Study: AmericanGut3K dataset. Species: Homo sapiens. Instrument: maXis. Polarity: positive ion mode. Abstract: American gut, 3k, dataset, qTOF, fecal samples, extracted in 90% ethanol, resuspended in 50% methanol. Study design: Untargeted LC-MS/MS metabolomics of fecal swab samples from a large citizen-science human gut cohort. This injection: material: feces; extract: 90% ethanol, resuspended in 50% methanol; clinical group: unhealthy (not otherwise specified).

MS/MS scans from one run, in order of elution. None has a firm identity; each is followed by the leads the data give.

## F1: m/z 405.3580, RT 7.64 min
1. (85.1005,13) C6H13+
2. (89.0590,65)
3. (90.0610,6)
4. (97.0988,4)
5. (99.1152,10)
6. (107.0690,4)
7. (117.0931,3)
8. (125.1299,3)
9. (127.1465,5)
10. (131.0898,3)
11. (133.0859,39)
12. (134.0872,6)
13. (141.1635,4) C10H21+
14. (151.0965,5) C6H15O4+
15. (155.1819,4)
16. (176.9331,3)
17. (177.1133,24)
18. (180.9154,4)
19. (195.0957,8)
20. (195.1232,100) C8H19O5+
21. (196.1268,6)
22. (197.1269,4)
23. (211.2399,6)
24. (212.2324,3)
25. (283.2650,20)
26. (294.8011,3)
27. (299.2956,10) C19H39O2+
28. (405.3578,99) C23H49O5+ (precursor)
ID: Tentatively 2-[2-[2-(2-pentadecoxyethoxy)ethoxy]ethoxy]ethanol, CCCCCCCCCCCCCCCOCCOCCOCCOCCO or a related isomer (C23H48O5, [M+H]+). Class: Organooxygen compounds. (p = 0.64).
Chance of each structure for C23H48O5 [M+H]+: 2-[2-[2-(2-pentadecoxyethoxy)ethoxy]ethoxy]ethanol, CCCCCCCCCCCCCCCOCCOCCOCCOCCO (64%); something else (36%)

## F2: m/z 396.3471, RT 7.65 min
1. (81.0695,3)
2. (83.0840,3)
3. (86.0956,66) C5H12N+
4. (87.0417,2)
5. (87.0986,3)
6. (98.1025,2)
7. (107.0829,5)
8. (111.1155,4)
9. (121.0986,5)
10. (132.1016,100) C6H14NO2+
11. (133.1065,11)
12. (136.1223,2)
13. (247.2351,4)
14. (265.2545,6)
15. (350.3408,11) C23H44NO+ (loss of CH2O2)
16. (351.3448,8)
17. (378.3374,9) C24H44NO2+ (loss of H2O)
18. (379.3362,3)
ID: A weak lead: FA 18:1 amide of leucine, C24H45NO3, [M+H]+. This scan alone may not settle the call. (p = 0.68)

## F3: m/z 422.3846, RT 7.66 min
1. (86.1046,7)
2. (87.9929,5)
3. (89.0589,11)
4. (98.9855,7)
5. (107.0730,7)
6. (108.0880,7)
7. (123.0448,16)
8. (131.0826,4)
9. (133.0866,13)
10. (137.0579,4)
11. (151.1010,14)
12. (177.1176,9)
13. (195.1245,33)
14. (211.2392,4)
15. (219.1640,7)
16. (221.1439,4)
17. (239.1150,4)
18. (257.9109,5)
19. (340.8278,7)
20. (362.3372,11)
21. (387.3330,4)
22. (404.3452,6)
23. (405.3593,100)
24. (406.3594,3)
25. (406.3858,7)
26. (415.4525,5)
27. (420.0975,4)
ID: Ion C23H52NO5+, likely [M+NH4]+ of C23H48O5; structure open.

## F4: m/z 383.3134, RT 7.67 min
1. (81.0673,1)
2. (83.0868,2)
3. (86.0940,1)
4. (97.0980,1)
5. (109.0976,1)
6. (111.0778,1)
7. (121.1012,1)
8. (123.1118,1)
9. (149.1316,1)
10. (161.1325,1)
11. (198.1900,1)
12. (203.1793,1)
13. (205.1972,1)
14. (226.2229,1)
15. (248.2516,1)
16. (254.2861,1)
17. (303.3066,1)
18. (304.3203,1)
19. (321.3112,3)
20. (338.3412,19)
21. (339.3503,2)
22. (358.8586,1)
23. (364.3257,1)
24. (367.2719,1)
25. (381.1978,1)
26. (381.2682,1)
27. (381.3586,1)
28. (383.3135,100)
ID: The ion is C21H44NaO4+. Another ion of the same compound would help confirm this.

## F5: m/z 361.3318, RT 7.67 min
1. (83.0832,13)
2. (85.1002,20) C6H13+
3. (89.0590,75)
4. (99.1185,6)
5. (107.0694,10) C4H11O3+
6. (109.0656,6)
7. (111.1176,5) C8H15+
8. (113.1218,4)
9. (127.1452,9)
10. (133.0829,20)
11. (134.0900,7)
12. (151.0959,100) C6H15O4+
13. (161.0790,7)
14. (173.9980,8)
15. (175.0598,5)
16. (214.9899,4)
17. (359.1837,5)
18. (361.3294,9) C21H45O4+ (precursor)
ID: Ion C21H45O4+, likely [M+H]+ of C21H44O4; structure open. This scan alone may not settle the call. (p = 0.89).
Chance of each structure for C21H44O4 [M+H]+: 2-[2-(2-pentadecoxyethoxy)ethoxy]ethanol, CCCCCCCCCCCCCCCOCCOCCOCCO (32%); 2-[2-[2-(2-methyltetradecan-3-yloxy)ethoxy]ethoxy]ethanol, CCCCCCCCCCCC(OCCOCCOCCO)C(C)C (3%); something else (65%)

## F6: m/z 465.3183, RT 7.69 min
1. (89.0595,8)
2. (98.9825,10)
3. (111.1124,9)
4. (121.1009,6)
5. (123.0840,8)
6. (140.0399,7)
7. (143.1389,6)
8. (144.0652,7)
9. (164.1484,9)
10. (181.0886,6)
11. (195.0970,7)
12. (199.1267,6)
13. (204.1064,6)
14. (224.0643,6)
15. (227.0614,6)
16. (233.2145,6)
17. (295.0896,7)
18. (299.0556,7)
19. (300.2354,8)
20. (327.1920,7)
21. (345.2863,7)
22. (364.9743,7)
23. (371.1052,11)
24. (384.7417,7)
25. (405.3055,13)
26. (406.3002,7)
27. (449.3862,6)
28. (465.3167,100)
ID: Tentative composition C25H46NaO6+. This scan alone may not settle the call.

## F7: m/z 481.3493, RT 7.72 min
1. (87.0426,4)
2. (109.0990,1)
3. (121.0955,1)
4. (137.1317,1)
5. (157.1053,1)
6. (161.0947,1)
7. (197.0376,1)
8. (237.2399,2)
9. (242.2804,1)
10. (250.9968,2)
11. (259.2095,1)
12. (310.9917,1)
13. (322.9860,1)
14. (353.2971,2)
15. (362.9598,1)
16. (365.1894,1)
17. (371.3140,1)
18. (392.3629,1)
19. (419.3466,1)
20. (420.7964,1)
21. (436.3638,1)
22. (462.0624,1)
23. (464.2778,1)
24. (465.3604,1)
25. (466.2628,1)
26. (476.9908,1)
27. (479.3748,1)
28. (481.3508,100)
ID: Tentative composition C26H50NaO6+. Another ion of the same compound would help confirm this.

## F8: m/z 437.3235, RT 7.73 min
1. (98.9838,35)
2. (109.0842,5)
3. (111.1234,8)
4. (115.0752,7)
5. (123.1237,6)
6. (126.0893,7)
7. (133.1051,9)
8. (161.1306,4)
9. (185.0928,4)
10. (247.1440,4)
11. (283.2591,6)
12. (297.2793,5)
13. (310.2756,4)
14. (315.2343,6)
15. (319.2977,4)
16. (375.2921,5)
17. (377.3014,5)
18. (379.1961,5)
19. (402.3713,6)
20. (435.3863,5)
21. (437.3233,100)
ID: Tentative composition C24H46NaO5+. Another ion of the same compound would help confirm this.

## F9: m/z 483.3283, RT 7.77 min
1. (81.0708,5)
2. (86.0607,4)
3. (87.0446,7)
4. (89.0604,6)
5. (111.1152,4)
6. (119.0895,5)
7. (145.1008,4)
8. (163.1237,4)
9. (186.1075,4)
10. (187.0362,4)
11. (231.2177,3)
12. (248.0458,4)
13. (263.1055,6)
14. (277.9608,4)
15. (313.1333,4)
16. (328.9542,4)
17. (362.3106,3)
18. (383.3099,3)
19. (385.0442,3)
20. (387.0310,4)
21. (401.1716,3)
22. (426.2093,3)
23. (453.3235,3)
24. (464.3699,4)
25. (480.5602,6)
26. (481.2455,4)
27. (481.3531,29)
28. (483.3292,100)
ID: Small ions: 145.1008 C11H13+, 89.0604 C4H9O2+, 87.0446 C4H7O2+, 86.0607 C4H8NO+. Commonly read as 89.0604 (polyethylene glycol unit), though other structures fit. Formula: undetermined. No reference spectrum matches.

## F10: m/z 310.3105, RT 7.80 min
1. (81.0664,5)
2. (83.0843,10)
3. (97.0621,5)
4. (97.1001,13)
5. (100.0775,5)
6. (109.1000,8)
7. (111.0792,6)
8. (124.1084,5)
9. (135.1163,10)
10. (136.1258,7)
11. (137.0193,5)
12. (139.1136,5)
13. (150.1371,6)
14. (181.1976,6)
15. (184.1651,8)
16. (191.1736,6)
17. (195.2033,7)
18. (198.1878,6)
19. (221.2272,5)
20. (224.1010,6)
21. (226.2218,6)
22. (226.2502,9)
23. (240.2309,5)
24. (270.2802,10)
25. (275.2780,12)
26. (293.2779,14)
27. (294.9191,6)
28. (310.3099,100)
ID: Tentative composition C20H40NO+.

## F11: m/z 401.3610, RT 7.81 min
1. (79.0553,4)
2. (97.1026,5)
3. (109.1007,100) C8H13+
4. (110.0980,4)
5. (127.1097,18)
6. (128.1098,3)
7. (134.0779,3)
8. (151.1475,3)
9. (159.1271,3)
10. (191.1794,2)
11. (213.1133,3)
12. (297.2629,3)
13. (317.1446,3)
14. (340.1282,3)
15. (353.2308,2)
16. (365.3436,11)
17. (365.9474,2)
18. (366.3475,3)
19. (367.3488,5)
20. (383.3547,8)
21. (384.3505,3)
ID: Tentative composition C24H49O4+. Another ion of the same compound would help confirm this. (p = 0.88)

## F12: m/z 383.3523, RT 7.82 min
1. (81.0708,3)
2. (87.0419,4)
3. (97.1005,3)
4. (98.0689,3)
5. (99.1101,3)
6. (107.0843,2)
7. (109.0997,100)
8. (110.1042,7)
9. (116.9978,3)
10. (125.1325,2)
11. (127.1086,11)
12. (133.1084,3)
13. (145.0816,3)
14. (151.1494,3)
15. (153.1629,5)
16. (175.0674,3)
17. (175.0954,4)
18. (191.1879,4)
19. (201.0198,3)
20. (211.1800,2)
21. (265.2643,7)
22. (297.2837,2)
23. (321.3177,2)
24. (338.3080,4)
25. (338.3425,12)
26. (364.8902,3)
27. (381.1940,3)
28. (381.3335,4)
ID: The ion is C24H47O3+. This scan alone may not settle the call.

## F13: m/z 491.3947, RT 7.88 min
1. (85.0988,5)
2. (87.0433,5) C4H7O2+
3. (89.0592,29)
4. (90.0605,6)
5. (93.0692,4)
6. (133.0825,15)
7. (151.0734,4)
8. (157.1113,5)
9. (187.1144,4)
10. (238.1716,6)
11. (245.0974,4)
12. (245.2263,5) C18H29+
13. (265.0653,13)
14. (266.0677,7)
15. (267.2647,9)
16. (297.2428,6)
17. (297.2801,100) C19H37O2+
18. (298.2852,26)
19. (299.2836,4)
20. (302.1827,5)
21. (311.2955,78) C20H39O2+
22. (312.3039,12)
23. (341.0231,5)
24. (351.2113,10)
25. (377.1952,4)
26. (379.1884,6)
27. (477.3873,4)
28. (489.3152,8)
ID: Ion C27H55O7+, likely [M+H]+ of C27H54O7; structure open. This scan alone may not settle the call. (p = 0.92).
Chance of each structure for C27H54O7 [M+H]+: CCCCCCCCCCCCCCCCC(=O)OCCOCCOCCOCCOCCO (in silico) (15%); something else (85%)

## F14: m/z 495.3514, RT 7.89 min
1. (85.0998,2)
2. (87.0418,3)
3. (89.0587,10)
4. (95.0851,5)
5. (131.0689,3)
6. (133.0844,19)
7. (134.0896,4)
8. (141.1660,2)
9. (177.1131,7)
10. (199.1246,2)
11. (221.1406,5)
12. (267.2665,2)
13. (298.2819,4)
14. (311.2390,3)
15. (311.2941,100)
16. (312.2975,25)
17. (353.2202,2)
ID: Small ions: 95.0851 C7H11+, 89.0587 C4H9O2+. Formula: undetermined. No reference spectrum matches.

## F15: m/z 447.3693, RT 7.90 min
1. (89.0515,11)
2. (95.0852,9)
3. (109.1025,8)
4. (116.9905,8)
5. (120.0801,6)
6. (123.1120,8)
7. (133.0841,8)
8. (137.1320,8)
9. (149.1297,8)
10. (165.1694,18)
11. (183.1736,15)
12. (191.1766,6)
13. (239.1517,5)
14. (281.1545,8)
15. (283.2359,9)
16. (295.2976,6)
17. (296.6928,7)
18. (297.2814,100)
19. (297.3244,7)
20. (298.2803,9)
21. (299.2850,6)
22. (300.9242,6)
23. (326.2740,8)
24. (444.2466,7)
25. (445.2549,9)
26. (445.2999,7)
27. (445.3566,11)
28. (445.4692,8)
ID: Small ions: 137.1320 C10H17+, 120.0801 C8H10N+, 95.0852 C7H11+. Formula: undetermined. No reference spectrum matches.

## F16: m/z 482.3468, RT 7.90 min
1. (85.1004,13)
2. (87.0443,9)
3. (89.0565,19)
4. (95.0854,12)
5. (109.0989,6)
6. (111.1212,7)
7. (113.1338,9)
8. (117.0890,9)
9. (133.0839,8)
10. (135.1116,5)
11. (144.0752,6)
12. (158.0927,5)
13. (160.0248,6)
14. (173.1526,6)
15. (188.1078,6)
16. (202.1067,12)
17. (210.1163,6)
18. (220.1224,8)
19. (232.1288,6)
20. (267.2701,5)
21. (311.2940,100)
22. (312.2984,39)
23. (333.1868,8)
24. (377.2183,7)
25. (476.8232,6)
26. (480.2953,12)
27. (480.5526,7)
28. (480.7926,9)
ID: Small ions: 135.1116 C5H15N2O2+, 95.0854 C7H11+, 87.0443 C4H7O2+, 85.1004 C6H13+. Formula: undetermined. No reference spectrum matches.

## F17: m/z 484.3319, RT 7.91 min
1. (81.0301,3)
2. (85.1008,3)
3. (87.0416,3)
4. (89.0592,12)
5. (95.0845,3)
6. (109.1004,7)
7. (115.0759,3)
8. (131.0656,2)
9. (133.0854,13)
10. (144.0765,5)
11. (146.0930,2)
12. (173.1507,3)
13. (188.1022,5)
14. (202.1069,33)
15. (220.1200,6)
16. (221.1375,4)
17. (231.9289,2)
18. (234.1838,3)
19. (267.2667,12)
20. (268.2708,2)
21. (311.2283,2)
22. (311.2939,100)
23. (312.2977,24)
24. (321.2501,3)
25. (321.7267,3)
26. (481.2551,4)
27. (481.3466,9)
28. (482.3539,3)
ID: Small ions: 109.1004 C8H13+, 89.0592 C4H9O2+. Formula: undetermined. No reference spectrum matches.

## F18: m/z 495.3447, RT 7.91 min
1. (85.1027,3)
2. (86.0603,2)
3. (89.0586,32)
4. (95.0858,4)
5. (117.0879,3)
6. (124.0796,3)
7. (133.0857,30)
8. (134.0893,3)
9. (135.1040,3)
10. (155.1048,5)
11. (165.1678,3)
12. (177.1123,14)
13. (195.1297,2)
14. (199.1283,3)
15. (210.1129,3)
16. (219.1281,3)
17. (221.1328,5) C17H17+
18. (243.1512,5)
19. (265.1710,4)
20. (270.3238,2)
21. (293.2562,2)
22. (297.8570,2)
23. (311.2938,100) C20H39O2+
24. (312.2950,21)
25. (313.2989,3)
26. (353.2192,3)
27. (475.3810,3)
28. (493.5420,3)
ID: Tentative composition C32H47O4+. This scan alone may not settle the call. (p = 0.69)

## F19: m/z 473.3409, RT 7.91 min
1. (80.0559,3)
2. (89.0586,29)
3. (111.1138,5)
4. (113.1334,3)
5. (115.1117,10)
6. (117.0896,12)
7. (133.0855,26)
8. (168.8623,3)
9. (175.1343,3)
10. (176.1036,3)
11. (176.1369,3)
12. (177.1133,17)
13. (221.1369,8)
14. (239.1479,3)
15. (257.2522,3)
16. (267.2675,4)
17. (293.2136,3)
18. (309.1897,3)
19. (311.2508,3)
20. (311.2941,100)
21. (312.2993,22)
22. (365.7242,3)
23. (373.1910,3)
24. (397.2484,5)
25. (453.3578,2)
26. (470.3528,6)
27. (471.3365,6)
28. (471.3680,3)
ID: Small ions: 115.1117 C7H15O+, 89.0586 C4H9O2+. Commonly read as 89.0586 (polyethylene glycol unit), though other structures fit. Formula: undetermined. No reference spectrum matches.
